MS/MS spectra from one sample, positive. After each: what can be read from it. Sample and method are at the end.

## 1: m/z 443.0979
41.039 <16> [C3H5+]
43.018 <65> [C2H3O+]
45.034 <58> [C2H5O+]
68.998 <28> [C3HO2+]
69.033 <100> [C4H5O+]
121.030 <28> [C7H5O2+]
123.042 <13> [C7H7O2+]
143.049 <16> [C10H7O+]
145.065 <14> [C10H9O+]
157.067 <28>
161.025 <15>
161.062 <14>
171.081 <13> [C12H11O+]
191.034 <24> [C10H7O4+]
195.077 <16>
199.078 <16>
201.056 <41> [C12H9O3+]
211.076 <14> [C14H11O2+]
213.054 <31> [C13H9O3+]
214.060 <13>
215.067 <14>
229.018 <13> [C5H9O10+]
229.049 <49> [C13H9O4+]
231.066 <21> [C13H11O4+]
235.063 <13>
237.055 <20> [C15H9O3+]
239.068 <16> [C15H11O3+]
241.049 <25> [C14H9O4+]
255.065 <28> [C15H11O4+]
257.044 <69> [C14H9O5+]
259.061 <36> [C14H11O5+]
269.046 <42> [C15H9O5+]
279.064 <17> [C17H11O4+]
283.063 <17>
287.055 <19> [C15H11O6+]
297.042 <22> [C16H9O6+]
Identity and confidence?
Ion C22H19O10+, likely [M+H]+ of C22H18O10; structure open. A better scan would help confirm this. Observed at 84 s.

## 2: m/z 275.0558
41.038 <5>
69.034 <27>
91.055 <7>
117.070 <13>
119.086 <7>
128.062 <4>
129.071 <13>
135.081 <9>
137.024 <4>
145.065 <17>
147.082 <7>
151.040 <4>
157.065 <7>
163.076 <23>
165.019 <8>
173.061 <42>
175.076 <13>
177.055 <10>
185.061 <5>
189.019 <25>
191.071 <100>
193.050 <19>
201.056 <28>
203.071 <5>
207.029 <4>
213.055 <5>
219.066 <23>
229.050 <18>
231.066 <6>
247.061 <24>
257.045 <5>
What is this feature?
Likely metal adduct ion. Observed at 85 s.

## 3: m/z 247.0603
43.018 <10> [C2H3O+]
51.024 <7> [C4H3+]
53.038 <12> [C4H5+]
55.017 <22> [C3H3O+]
65.039 <14> [C5H5+]
67.017 <13> [C4H3O+]
67.054 <20> [C5H7+]
68.998 <38> [C3HO2+]
69.034 <8> [C4H5O+]
77.039 <63> [C6H5+]
78.045 <4>
79.055 <31> [C6H7+]
81.034 <4> [C5H5O+]
91.055 <100> [C7H7+]
93.072 <5>
95.049 <32> [C6H7O+]
103.055 <5> [C8H7+]
105.033 <32> [C7H5O+]
115.055 <83> [C9H7+]
116.063 <22>
117.070 <41> [C9H9+]
123.046 <14> [C7H7O2+]
127.053 <19> [C10H7+]
128.062 <20>
131.050 <15> [C9H7O+]
137.024 <8> [C7H5O3+]
145.065 <14> [C10H9O+]
148.052 <7>
191.071 <7> [C11H11O3+ (C2O2 lost)]
247.059 <6> [precursor]
Annotation?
Ion C13H11O5+, likely [M+H]+ of C13H10O5; structure open. Observed at 86 s.
Ranked candidates for C13H10O5 [M+H]+: 0.09 7,8-dihydroxy-3,9-dimethylpyrano[4,3-b][1]benzofuran-1-one, Cc1cc2oc3cc(O)c(O)c(C)c3c2c(=O)o1; 0.05 6,7-dihydroxy-3,8-dimethylpyrano[4,3-b][1]benzofuran-1-one, Cc1cc2oc3c(O)c(O)c(C)cc3c2c(=O)o1; 0.03 Citromycin, Cc1cc(=O)c2c(o1)-c1cc(O)c(O)cc1OC2; 0.83 something else

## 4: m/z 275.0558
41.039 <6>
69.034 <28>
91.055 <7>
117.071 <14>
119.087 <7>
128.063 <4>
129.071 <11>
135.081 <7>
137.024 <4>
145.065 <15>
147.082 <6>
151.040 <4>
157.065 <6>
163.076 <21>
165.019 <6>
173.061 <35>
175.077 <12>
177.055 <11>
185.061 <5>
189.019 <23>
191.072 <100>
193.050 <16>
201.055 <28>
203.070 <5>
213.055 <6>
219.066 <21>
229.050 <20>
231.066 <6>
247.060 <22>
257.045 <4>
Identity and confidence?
Likely metal adduct ion. Observed at 87 s.

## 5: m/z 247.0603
41.040 <12> [C3H5+]
43.019 <5> [C2H3O+]
55.018 <11> [C3H3O+]
55.054 <8>
65.037 <5> [C5H5+]
67.054 <35> [C5H7+]
68.998 <42> [C3HO2+]
69.034 <10> [C4H5O+]
77.039 <60> [C6H5+]
81.034 <9> [C5H5O+]
81.069 <10>
91.055 <80> [C7H7+]
95.049 <19> [C6H7O+]
102.048 <5>
105.034 <46> [C7H5O+]
105.058 <10>
115.055 <100> [C9H7+]
117.071 <53> [C9H9+]
121.064 <9>
123.045 <20> [C7H7O2+]
127.054 <9> [C10H7+]
128.065 <16>
133.028 <6> [C8H5O2+]
137.024 <16> [C7H5O3+]
137.061 <17>
145.065 <12> [C10H9O+]
147.045 <11> [C9H7O2+]
173.059 <9> [C11H9O2+ (C2H2O3 lost)]
189.020 <6>
191.072 <8>
Identity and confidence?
Ion C13H11O5+, likely [M+H]+ of C13H10O5; structure open. Observed at 88 s.
Ranked candidates for C13H10O5 [M+H]+: 0.09 7,8-dihydroxy-3,9-dimethylpyrano[4,3-b][1]benzofuran-1-one, Cc1cc2oc3cc(O)c(O)c(C)c3c2c(=O)o1; 0.05 6,7-dihydroxy-3,8-dimethylpyrano[4,3-b][1]benzofuran-1-one, Cc1cc2oc3c(O)c(O)c(C)cc3c2c(=O)o1; 0.03 Citromycin, Cc1cc(=O)c2c(o1)-c1cc(O)c(O)cc1OC2; 0.83 something else

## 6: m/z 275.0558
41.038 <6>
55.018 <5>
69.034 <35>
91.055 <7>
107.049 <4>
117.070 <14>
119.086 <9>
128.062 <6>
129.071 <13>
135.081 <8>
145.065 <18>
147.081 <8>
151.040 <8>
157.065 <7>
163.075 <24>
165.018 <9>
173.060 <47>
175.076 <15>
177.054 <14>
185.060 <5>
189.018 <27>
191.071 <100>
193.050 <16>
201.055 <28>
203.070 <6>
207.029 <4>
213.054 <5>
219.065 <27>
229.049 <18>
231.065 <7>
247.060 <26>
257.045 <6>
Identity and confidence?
Likely metal adduct ion. Observed at 90 s.

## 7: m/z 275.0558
41.038 <33> [C3H5+]
43.018 <12> [C2H3O+]
53.038 <6> [C4H5+]
55.018 <18> [C3H3O+]
65.039 <10> [C5H5+]
67.018 <6> [C4H3O+]
67.054 <17>
68.998 <15> [C3HO2+]
69.034 <21> [C4H5O+]
77.039 <40> [C6H5+]
79.055 <20> [C6H7+]
91.055 <100> [C7H7+]
93.070 <6>
95.049 <25> [C6H7O+]
103.055 <16> [C8H7+]
105.033 <27> [C7H5O+]
107.049 <6> [C7H7O+]
107.086 <7>
115.055 <86> [C9H7+]
116.063 <9>
117.070 <63>
121.065 <7>
123.044 <27> [C7H7O2+]
127.054 <31> [C10H7+]
128.062 <49>
129.071 <10> [C10H9+]
131.050 <10> [C9H7O+]
132.057 <7>
133.028 <11> [C8H5O2+]
137.024 <12> [C7H5O3+]
145.065 <22> [C10H9O+]
147.044 <8> [C9H7O2+]
161.024 <7> [C9H5O3+]
173.060 <19> [C11H9O2+]
189.018 <6>
191.071 <15> [C11H11O3+ (C3O3 lost)]
What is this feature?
Ion formula probably C14H11O6+. Observed at 90 s.

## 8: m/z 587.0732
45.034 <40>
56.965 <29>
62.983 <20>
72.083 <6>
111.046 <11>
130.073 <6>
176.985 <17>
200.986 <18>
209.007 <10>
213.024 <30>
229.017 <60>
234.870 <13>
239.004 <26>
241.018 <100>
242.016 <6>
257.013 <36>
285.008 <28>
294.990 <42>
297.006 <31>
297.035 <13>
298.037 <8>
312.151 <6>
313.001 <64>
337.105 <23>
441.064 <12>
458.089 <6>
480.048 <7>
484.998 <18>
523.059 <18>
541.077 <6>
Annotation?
Mass differences fit CH2O2 + H2O to 523.059. By mass alone: 45.034 C2H5O+. Formula: undetermined. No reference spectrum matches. Observed at 91 s.

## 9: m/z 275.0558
41.038 <36> [C3H5+]
43.018 <24> [C2H3O+]
53.038 <9> [C4H5+]
55.018 <17> [C3H3O+]
65.038 <14> [C5H5+]
67.017 <9> [C4H3O+]
67.054 <10>
68.997 <25> [C3HO2+]
69.034 <41> [C4H5O+]
77.039 <43> [C6H5+]
79.055 <18> [C6H7+]
83.012 <9> [C4H3O2+]
91.054 <100> [C7H7+]
95.049 <19> [C6H7O+]
103.055 <18> [C8H7+]
105.033 <48> [C7H5O+]
105.070 <12>
107.050 <10> [C7H7O+]
107.086 <9>
115.055 <96> [C9H7+]
116.061 <9>
117.070 <52>
123.045 <31> [C7H7O2+]
127.054 <36> [C10H7+]
128.062 <58>
129.070 <14> [C10H9+]
131.049 <16> [C9H7O+]
133.029 <9> [C8H5O2+]
137.023 <12> [C7H5O3+]
137.060 <10>
145.065 <29> [C10H9O+]
147.044 <17> [C9H7O2+]
151.039 <12> [C8H7O3+]
173.060 <15> [C11H9O2+]
189.018 <12>
191.071 <12> [C11H11O3+ (C3O3 lost)]
What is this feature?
Ion formula probably C14H11O6+. Observed at 92 s.

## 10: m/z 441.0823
85.030 <86> [C4H5O2+]
127.041 <21>
186.990 <14>
215.072 <13> [C13H11O3+]
233.043 <32> [C12H9O5+]
239.073 <16>
257.040 <14>
267.064 <14> [C16H11O4+]
269.049 <20>
277.030 <16>
283.062 <30>
285.042 <18> [C15H9O6+]
287.055 <89> [C15H11O6+]
299.058 <14>
311.055 <55> [C17H11O6+]
313.037 <29> [C16H9O7+]
325.068 <25> [C18H13O6+]
327.047 <25> [C17H11O7+]
329.066 <11> [C17H13O7+]
331.079 <14>
337.037 <20>
339.050 <29> [C18H11O7+]
341.028 <61> [C17H9O8+]
343.082 <22> [C18H15O7+ (C4H2O3 lost)]
349.070 <11> [C20H13O6+ (C2H4O4 lost)]
353.066 <66> [C19H13O7+ (C3H4O3 lost)]
355.047 <20> [C18H11O8+ (C4H6O2 lost)]
357.058 <48> [C18H13O8+ (C4H4O2 lost)]
365.030 <13>
367.078 <34> [C20H15O7+ (C2H2O3 lost)]
369.096 <19> [C20H17O7+ (C2O3 lost)]
371.077 <39> [C19H15O8+ (C3H2O2 lost)]
381.062 <100> [C20H13O8+ (C2H4O2 lost)]
395.076 <22> [C21H15O8+ (CH2O2 lost)]
399.070 <32> [C20H15O9+ (C2H2O lost)]
423.074 <26> [C22H15O9+ (H2O lost)]
Annotation?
Ion C22H17O10+, likely [M+H]+ of C22H16O10; structure open. Observed at 93 s.

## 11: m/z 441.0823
41.039 <13> [C3H5+]
43.018 <100> [C2H3O+]
69.033 <19> [C4H5O+]
85.028 <38> [C4H5O2+]
119.049 <16> [C8H7O+]
127.038 <14> [C6H7O3+]
128.064 <10>
139.055 <13> [C11H7+]
161.060 <11> [C10H9O2+]
175.036 <13> [C10H7O3+]
185.059 <12> [C12H9O2+]
189.056 <20> [C11H9O3+]
191.034 <17> [C10H7O4+]
202.066 <8>
203.070 <22> [C12H11O3+]
211.076 <10> [C14H11O2+]
213.055 <17> [C13H9O3+]
213.090 <10> [C14H13O2+]
227.067 <14> [C14H11O3+]
229.052 <32>
239.068 <8> [C15H11O3+]
241.049 <32> [C14H9O4+]
243.066 <9> [C14H11O4+]
251.071 <12> [C16H11O3+]
253.049 <9> [C15H9O4+]
255.065 <32> [C15H11O4+]
257.044 <29> [C14H9O5+]
267.066 <11> [C16H11O4+]
269.045 <25> [C15H9O5+]
283.062 <21>
285.034 <11>
297.077 <18> [C17H13O5+]
307.061 <12> [C18H11O5+]
310.042 <9>
325.071 <13> [C18H13O6+]
335.053 <18> [C19H11O6+]
Identity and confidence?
Ion C22H17O10+, likely [M+H]+ of C22H16O10; structure open. A better scan would help confirm this. Observed at 93 s.

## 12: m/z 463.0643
149.021 <66>
227.081 <3>
309.038 <4>
337.029 <23>
363.006 <8>
377.028 <3>
405.023 <7>
435.067 <29> [C21H16NaO9+ (CO lost)]
463.063 <100> [precursor]
Which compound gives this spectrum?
Ion C22H16NaO10+, likely [M+Na]+ of C22H16O10; structure open. This ion alone may not settle the call. Observed at 94 s.

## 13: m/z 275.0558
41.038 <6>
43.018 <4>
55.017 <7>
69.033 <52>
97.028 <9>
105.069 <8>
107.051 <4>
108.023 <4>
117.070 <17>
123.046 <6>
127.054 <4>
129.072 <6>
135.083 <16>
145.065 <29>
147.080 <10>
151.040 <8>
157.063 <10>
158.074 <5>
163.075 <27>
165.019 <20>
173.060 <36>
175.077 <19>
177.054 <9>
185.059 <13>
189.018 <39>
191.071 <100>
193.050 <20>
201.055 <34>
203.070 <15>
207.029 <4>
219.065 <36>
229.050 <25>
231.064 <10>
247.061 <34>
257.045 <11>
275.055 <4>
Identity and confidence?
Likely metal adduct ion. Observed at 94 s.

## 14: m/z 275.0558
41.038 <73> [C3H5+]
43.018 <18> [C2H3O+]
51.024 <11> [C4H3+]
53.003 <12> [C3HO+]
55.018 <30> [C3H3O+]
65.039 <11> [C5H5+]
67.054 <39>
68.998 <9> [C3HO2+]
69.034 <19> [C4H5O+]
77.040 <63> [C6H5+]
79.055 <42> [C6H7+]
89.038 <16> [C7H5+]
91.055 <97> [C7H7+]
93.071 <14>
95.049 <19> [C6H7O+]
103.054 <24> [C8H7+]
105.034 <53> [C7H5O+]
107.085 <18>
115.055 <86> [C9H7+]
117.070 <100>
121.064 <19>
123.044 <51> [C7H7O2+]
127.054 <55> [C10H7+]
128.062 <100>
129.068 <12> [C10H9+]
131.050 <41> [C9H7O+]
133.026 <15>
135.081 <15>
145.065 <31> [C10H9O+]
147.044 <29> [C9H7O2+]
148.054 <9>
159.040 <11>
173.061 <29> [C11H9O2+]
176.048 <10>
191.070 <32> [C11H11O3+ (C3O3 lost)]
207.029 <16> [C10H7O5+ (C4H4O lost)]
Identity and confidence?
Ion formula probably C14H11O6+. Observed at 94 s.

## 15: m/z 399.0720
41.038 <13> [C3H5+]
43.018 <100> [C2H3O+]
69.034 <41> [C4H5O+]
77.037 <14> [C6H5+]
95.049 <12> [C6H7O+]
97.027 <16> [C5H5O2+]
115.055 <22> [C9H7+]
121.030 <14> [C7H5O2+]
128.061 <19>
145.065 <16> [C10H9O+]
147.080 <19>
149.026 <12>
155.085 <16> [C12H11+]
157.065 <33> [C11H9O+]
159.079 <16>
161.060 <17> [C10H9O2+]
173.062 <33>
175.073 <13>
177.022 <18>
181.066 <21> [C13H9O+]
183.046 <13> [C12H7O2+]
185.061 <26> [C12H9O2+]
189.053 <24> [C11H9O3+]
191.033 <27> [C10H7O4+]
192.038 <12>
195.082 <24> [C14H11O+]
201.055 <24> [C12H9O3+]
203.070 <77> [C12H11O3+]
213.054 <32> [C13H9O3+]
229.049 <44> [C13H9O4+]
231.067 <21> [C13H11O4+]
237.053 <17> [C15H9O3+]
241.050 <31> [C14H9O4+]
269.042 <28> [C15H9O5+]
283.062 <20> [C16H11O5+]
297.081 <14>
What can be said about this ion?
Ion formula probably C20H15O9+. A better scan would help confirm this. Observed at 95 s.

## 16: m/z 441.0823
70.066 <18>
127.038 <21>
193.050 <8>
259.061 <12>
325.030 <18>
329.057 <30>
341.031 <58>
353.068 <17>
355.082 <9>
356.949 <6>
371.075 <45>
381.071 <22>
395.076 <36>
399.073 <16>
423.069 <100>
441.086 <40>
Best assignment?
Mass differences fit H2O to 423.069, C2H2O to 399.073, CH2O2 to 395.076. Ranked ion formulas (unconfirmed): C23H13N4O6+, score 0.52. Top candidate: [M+H]+ of C23H12N4O6. If C23H13N4O6+: peaks explained: 399.073 C21H11N4O5+, 371.075 C20H11N4O4+, 355.082 C20H11N4O3+. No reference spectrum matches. Observed at 96 s.

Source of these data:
Source: Penicillium phoeniceum
Instrument: 6545 Q-TOF LC/MS
Run details: time: 11 days; medium: CY90; genotype: wild type; strain: CBS 249.31; extract: diluted in acetonitrile
Dataset: Phoenicin switch: Penicillium atrosanguineum on various growth media dataset 2
Tags: Penicillium, phoenicin
